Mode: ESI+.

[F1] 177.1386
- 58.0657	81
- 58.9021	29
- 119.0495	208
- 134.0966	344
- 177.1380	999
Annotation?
Likely formula C11H16N2 ([M+H]+, ion C11H17N2+). Confidence 0.88. Retention time: 5.7 min.
Peak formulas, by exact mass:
177.1380 = C11H17N2+ precursor
134.0966 = C9H12N+ loss of C2H5N
58.0657 = C3H8N+ loss of C8H9N
Chance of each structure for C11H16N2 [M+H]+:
1-(3-Methylphenyl)piperazine, Cc1cccc(N2CCNCC2)c1, p=0.20
1-(4-methylphenyl)piperazine, Cc1ccc(N2CCNCC2)cc1, p=0.05
Ortho-Methylphenylpiperazine, Cc1ccccc1N1CCNCC1, p=0.03
1-methyl-3-phenylpiperazine, CN1CCNC(c2ccccc2)C1, p=0.03
something else, p=0.69

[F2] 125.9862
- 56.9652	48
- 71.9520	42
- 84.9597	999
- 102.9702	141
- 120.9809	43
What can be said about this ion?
Probably not a sample metabolite as such: calcium adduct ion, CaC3H4NO2+. Confidence 0.65. Retention time: 5.7 min.

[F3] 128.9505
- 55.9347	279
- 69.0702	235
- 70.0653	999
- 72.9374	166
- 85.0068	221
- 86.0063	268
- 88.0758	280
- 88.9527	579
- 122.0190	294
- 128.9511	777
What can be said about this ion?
Probably not a sample metabolite as such: iron adduct ion, FeC2H3NO2+. A better scan would help confirm this. Confidence 0.95. Retention time: 5.7 min.

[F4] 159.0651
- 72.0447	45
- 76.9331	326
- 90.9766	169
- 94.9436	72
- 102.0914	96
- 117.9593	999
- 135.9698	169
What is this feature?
Reads as inorganic or metal-containing ion. Confidence 0.80. Retention time: 5.8 min.

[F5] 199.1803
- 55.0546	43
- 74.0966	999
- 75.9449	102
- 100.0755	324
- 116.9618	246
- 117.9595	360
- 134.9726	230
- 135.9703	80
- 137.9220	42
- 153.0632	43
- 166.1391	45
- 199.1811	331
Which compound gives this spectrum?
Likely formula C11H22N2O ([M+H]+, ion C11H23N2O+). Class: Organic carbonic acids and derivatives. Confidence 0.79. Retention time: 5.8 min.
Peak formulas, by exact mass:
199.1811 = C11H23N2O+ precursor
100.0755 = C5H10NO+ loss of C6H13N
74.0966 = C4H12N+ loss of C7H11NO
55.0546 = C4H7+ loss of C7H16N2O
Chance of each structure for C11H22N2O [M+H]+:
3-cyclohexyl-1,1-diethylurea, CCN(CC)C(=O)NC1CCCCC1, p=0.17
something else, p=0.83

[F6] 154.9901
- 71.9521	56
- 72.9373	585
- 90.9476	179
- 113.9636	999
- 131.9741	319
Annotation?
Reads as inorganic or metal-containing ion. Confidence 0.80. Retention time: 5.8 min.

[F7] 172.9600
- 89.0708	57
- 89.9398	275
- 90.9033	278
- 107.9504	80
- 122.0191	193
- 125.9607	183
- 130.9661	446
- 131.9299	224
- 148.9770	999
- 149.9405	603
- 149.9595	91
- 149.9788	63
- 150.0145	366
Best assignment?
Reads as inorganic or metal-containing ion. Confidence 0.80. Retention time: 5.8 min.

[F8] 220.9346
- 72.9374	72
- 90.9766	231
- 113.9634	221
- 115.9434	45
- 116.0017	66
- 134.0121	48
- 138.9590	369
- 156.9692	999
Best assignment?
Reads as inorganic or metal-containing ion. Confidence 0.80. Retention time: 5.8 min.

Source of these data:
Acquired on: Q Exactive
Method: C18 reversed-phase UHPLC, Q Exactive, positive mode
Run type: blank
Title: SEED - Rat Cecum
Keywords: SEED, CMI, rat, cecum
Repository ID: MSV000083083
